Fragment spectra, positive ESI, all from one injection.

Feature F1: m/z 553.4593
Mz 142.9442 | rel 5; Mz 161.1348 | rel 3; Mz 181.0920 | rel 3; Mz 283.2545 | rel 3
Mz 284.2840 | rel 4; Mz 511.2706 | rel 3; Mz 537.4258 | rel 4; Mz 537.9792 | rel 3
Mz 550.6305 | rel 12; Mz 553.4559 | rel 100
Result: No confident match or formula. It comes off at 14.0 min.

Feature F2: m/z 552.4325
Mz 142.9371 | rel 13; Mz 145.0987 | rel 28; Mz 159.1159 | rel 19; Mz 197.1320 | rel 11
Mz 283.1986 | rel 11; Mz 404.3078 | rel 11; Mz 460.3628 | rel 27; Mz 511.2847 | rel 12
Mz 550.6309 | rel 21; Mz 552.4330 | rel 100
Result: By mass alone: 159.1159 C12H15+. It comes off at 13.7 min.

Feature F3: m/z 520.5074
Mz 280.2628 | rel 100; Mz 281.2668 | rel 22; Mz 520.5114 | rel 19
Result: Ranked ion formulas (unconfirmed): C34H66NO2+, score 0.12. It comes off at 14.2 min.

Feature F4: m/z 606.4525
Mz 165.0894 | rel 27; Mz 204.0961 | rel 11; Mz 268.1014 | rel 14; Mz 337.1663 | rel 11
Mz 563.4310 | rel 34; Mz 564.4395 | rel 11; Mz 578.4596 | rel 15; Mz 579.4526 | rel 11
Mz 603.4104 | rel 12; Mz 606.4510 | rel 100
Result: Neutral losses: C2H2O to 564.4395. It comes off at 13.6 min.

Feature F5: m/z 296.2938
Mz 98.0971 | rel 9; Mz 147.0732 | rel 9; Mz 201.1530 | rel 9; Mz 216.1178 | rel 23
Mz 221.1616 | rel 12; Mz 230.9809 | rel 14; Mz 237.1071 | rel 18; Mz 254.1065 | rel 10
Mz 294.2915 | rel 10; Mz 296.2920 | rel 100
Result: No annotation. It comes off at 14.5 min.

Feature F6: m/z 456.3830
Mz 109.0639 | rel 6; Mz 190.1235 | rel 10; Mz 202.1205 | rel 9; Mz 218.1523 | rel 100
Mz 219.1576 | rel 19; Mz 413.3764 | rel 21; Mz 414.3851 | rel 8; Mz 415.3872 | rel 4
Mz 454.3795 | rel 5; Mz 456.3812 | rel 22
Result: Ion formula probably C30H50NO2+. This scan alone may not settle the call. It comes off at 13.7 min.
Fragment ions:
- 109.0639 = C7H9O+
- 218.1523 = C14H20NO+
- 413.3764 = C29H49O+
- 456.3812 = C30H50NO2+ precursor

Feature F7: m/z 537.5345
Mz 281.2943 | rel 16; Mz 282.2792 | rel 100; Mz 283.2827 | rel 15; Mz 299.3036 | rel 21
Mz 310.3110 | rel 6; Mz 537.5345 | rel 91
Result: [M+H]+ of C34H68N2O2; a weak lead is N-[2-(hexadecanoylamino)ethyl]hexadecanamide, CCCCCCCCCCCCCCCC(=O)NCCNC(=O)CCCCCCCCCCCCCCC or something close to it. Class: Fatty Acyls. It comes off at 14.4 min.
Fragment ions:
- 281.2943 = C18H37N2+
- 282.2792 = C18H36NO+
- 299.3036 = C18H39N2O+
- 310.3110 = C20H40NO+
- 537.5345 = C34H69N2O2+ precursor
Candidates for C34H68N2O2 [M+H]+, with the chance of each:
- N-[2-(hexadecanoylamino)ethyl]hexadecanamide, CCCCCCCCCCCCCCCC(=O)NCCNC(=O)CCCCCCCCCCCCCCC 0.68
- something else 0.32

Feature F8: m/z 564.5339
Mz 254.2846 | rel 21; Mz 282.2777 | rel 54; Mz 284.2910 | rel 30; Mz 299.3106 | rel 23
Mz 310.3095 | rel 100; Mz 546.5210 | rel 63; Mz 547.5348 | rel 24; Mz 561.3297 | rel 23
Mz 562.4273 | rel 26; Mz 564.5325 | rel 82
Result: Tentatively the lipid Cer 36:2;O2 (C36H69NO3, [M+H]+). It comes off at 13.6 min.

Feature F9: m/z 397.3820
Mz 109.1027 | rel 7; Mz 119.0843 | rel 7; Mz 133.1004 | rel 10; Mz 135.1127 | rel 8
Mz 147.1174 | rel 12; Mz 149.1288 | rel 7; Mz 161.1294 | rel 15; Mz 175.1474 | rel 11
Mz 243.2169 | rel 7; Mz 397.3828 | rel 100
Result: The ion is C29H49+. It comes off at 14.0 min.

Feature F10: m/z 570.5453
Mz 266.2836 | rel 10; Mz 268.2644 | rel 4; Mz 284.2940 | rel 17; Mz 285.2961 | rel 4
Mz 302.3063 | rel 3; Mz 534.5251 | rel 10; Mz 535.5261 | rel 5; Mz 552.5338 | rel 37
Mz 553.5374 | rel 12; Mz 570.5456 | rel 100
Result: Tentatively the lipid Cer 35:0;O3 (C35H71NO4, [M+H]+). It comes off at 13.5 min.
Fragment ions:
- 266.2836 = C18H36N+
- 284.2940 = C18H38NO+
- 302.3063 = C18H40NO2+
- 534.5251 = C35H68NO2+
- 552.5338 = C35H70NO3+
- 570.5456 = C35H72NO4+ precursor

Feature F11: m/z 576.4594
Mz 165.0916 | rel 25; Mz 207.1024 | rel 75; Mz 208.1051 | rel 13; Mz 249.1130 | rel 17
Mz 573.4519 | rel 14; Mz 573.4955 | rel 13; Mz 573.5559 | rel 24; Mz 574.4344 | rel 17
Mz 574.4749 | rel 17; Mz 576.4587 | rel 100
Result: Ion formula probably C35H62NO5+. This scan alone may not settle the call. It comes off at 13.5 min.

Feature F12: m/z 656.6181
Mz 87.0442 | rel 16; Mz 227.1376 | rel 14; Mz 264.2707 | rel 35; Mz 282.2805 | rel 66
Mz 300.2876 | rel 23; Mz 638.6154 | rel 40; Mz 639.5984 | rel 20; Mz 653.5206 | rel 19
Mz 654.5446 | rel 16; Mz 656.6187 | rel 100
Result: Ion formula probably C40H82NO5+. It comes off at 13.7 min.

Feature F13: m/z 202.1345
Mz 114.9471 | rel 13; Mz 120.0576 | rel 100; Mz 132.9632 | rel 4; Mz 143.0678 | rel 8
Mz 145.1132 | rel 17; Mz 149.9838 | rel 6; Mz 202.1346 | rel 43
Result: Ion formula probably C11H21ClN+. This scan alone may not settle the call. It comes off at 13.9 min.
Fragment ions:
- 120.0576 = C5H11ClN+
- 202.1346 = C11H21ClN+ precursor

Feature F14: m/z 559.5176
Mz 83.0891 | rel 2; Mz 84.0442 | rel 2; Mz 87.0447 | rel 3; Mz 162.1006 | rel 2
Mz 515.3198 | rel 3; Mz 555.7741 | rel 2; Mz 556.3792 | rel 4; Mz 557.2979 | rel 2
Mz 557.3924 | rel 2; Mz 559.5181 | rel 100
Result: The ion is C34H68N2NaO2+. This ion alone may not settle the call. It comes off at 14.4 min.

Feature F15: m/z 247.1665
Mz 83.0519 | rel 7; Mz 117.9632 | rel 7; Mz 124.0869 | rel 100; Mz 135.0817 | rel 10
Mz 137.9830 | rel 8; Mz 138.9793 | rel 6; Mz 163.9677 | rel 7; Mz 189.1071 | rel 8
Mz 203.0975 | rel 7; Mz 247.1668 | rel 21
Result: Ion formula probably C12H19N6+. This scan alone may not settle the call. It comes off at 14.2 min.
Fragment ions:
- 124.0869 = C6H10N3+
- 247.1668 = C12H19N6+ precursor

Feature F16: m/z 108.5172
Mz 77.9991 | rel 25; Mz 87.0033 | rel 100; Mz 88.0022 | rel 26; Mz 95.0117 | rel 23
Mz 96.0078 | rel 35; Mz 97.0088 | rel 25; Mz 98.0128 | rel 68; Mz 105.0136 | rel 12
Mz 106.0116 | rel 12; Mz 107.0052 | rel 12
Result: Unknown. It comes off at 14.7 min.

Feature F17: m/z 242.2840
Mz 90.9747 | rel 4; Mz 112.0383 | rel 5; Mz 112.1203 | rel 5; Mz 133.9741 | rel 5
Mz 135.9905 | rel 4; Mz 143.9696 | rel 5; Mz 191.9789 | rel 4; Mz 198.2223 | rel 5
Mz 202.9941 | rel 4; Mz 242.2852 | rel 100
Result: Ion formula probably C16H36N+. It comes off at 14.6 min.

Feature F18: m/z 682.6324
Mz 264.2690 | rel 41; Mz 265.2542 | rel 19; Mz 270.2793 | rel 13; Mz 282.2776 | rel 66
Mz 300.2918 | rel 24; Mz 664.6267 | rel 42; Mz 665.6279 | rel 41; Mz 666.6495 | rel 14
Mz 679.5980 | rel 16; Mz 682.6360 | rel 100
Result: Likely the lipid Cer 42:1;O4 (C42H83NO5, [M+H]+). It comes off at 13.7 min.

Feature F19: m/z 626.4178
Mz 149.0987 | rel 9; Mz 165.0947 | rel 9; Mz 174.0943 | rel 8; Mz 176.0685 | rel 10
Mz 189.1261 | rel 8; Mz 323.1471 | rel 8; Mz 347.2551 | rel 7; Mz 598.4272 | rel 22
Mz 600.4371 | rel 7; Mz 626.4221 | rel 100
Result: Unknown. It comes off at 13.4 min.

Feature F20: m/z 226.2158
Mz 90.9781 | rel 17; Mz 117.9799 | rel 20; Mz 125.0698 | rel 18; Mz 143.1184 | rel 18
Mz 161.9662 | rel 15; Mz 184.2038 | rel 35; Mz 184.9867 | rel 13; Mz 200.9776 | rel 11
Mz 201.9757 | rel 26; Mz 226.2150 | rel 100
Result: Ion formula probably C14H28NO+. This scan alone may not settle the call. Some main peaks are unassigned, so the spectrum may be mixed. It comes off at 14.7 min.

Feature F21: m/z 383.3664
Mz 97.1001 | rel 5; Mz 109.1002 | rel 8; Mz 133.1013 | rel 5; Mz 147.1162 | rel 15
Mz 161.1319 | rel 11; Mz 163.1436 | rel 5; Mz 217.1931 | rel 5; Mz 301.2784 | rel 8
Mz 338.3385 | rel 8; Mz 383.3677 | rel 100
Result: The ion is C28H47+. It comes off at 13.6 min.

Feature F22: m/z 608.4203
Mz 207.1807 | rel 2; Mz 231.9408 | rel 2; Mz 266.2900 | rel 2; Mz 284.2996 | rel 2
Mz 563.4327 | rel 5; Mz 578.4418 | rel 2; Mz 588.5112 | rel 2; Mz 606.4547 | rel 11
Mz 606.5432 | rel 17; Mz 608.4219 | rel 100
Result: Ion formula probably C36H60NNaO3P+. This ion alone may not settle the call. It comes off at 13.8 min.

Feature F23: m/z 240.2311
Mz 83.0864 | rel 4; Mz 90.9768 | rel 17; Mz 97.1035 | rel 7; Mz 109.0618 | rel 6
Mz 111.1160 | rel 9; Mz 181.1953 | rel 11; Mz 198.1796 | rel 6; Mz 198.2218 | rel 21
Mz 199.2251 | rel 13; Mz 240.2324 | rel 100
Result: Ion formula probably C15H30NO+. It comes off at 14.7 min.

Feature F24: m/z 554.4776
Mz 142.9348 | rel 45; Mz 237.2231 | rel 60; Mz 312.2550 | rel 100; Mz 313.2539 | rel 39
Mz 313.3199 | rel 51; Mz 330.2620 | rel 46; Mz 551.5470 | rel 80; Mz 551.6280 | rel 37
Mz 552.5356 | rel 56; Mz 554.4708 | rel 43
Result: Ion formula probably C33H64NO5+. Some main peaks are unassigned, so the spectrum may be mixed. It comes off at 13.5 min.

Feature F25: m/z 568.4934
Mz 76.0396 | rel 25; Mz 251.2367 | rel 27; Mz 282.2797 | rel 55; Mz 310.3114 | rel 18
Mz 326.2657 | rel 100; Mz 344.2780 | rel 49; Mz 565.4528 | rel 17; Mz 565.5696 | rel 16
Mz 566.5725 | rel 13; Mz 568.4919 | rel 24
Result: The ion is C34H66NO5+. Class: Carboxylic acids and derivatives. This scan alone may not settle the call. It comes off at 13.8 min.
Fragment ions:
- 76.0396 = C2H6NO2+
- 251.2367 = C17H31O+
- 282.2797 = C18H36NO+
- 310.3114 = C20H40NO+
- 344.2780 = C19H38NO4+
- 568.4919 = C34H66NO5+ precursor

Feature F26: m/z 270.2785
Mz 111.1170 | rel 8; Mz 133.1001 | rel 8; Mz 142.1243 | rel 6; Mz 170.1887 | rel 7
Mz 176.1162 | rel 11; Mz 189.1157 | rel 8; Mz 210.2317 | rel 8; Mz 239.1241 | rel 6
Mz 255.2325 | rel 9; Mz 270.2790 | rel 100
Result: Ion formula probably C17H36NO+. It comes off at 13.9 min.

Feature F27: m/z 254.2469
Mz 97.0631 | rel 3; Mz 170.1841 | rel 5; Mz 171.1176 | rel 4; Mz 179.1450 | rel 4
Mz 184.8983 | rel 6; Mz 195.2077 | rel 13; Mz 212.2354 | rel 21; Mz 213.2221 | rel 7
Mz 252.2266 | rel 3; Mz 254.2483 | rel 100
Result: Ion formula probably C16H32NO+. It comes off at 14.7 min.

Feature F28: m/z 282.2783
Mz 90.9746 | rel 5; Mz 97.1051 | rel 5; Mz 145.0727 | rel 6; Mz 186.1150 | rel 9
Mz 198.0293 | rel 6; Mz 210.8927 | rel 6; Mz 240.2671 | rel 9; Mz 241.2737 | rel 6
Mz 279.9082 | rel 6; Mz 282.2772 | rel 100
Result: Ion formula probably C18H36NO+. This scan alone may not settle the call. It comes off at 14.5 min.

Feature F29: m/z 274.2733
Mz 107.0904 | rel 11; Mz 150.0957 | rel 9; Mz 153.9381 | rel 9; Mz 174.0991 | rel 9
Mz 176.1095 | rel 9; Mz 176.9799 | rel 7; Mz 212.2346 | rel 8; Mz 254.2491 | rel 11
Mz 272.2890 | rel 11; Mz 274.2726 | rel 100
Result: Ion formula probably C16H36NO2+. It comes off at 14.5 min.

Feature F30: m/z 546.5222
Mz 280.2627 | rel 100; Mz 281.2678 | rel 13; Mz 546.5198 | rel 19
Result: Ranked ion formulas (unconfirmed): C36H68NO2+, score 0.20. It comes off at 14.3 min.

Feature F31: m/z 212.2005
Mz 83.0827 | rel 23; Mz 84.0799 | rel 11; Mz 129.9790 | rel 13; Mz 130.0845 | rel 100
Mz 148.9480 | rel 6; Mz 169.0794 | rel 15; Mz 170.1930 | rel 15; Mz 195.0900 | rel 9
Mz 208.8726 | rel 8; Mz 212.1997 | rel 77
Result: Ion formula probably C13H26NO+. Some main peaks are unassigned, so the spectrum may be mixed. It comes off at 14.1 min.

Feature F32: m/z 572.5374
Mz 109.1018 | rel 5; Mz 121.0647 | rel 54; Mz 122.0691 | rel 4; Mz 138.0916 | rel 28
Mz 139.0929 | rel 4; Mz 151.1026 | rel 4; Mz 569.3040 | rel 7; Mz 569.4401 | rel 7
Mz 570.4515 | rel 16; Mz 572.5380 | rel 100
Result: Likely N-[2-(4-hydroxyphenyl)ethyl]triacontanamide, CCCCCCCCCCCCCCCCCCCCCCCCCCCCCC(=O)NCCc1ccc(O)cc1 or a close isomer (C38H69NO2, [M+H]+). Class: Phenols. It comes off at 14.1 min.
Fragment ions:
- 109.1018 = C8H13+
- 121.0647 = C8H9O+
- 138.0916 = C8H12NO+
- 572.5380 = C38H70NO2+ precursor

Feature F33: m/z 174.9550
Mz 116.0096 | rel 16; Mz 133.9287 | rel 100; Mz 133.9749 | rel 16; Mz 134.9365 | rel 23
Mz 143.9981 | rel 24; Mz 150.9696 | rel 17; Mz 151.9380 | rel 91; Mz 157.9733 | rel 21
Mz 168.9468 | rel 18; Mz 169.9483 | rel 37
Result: Reads as inorganic or metal-containing ion. It comes off at 14.8 min.

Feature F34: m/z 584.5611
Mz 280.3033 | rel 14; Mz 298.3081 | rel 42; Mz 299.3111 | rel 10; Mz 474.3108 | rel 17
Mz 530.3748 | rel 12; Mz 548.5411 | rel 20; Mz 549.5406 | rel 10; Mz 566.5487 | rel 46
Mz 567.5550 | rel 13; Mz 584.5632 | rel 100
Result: The ion is C36H74NO4+. It comes off at 13.8 min.

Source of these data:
Species: Mus musculus
Instrument: maXis
Sample metadata: health: autism spectrum disorder model
Title: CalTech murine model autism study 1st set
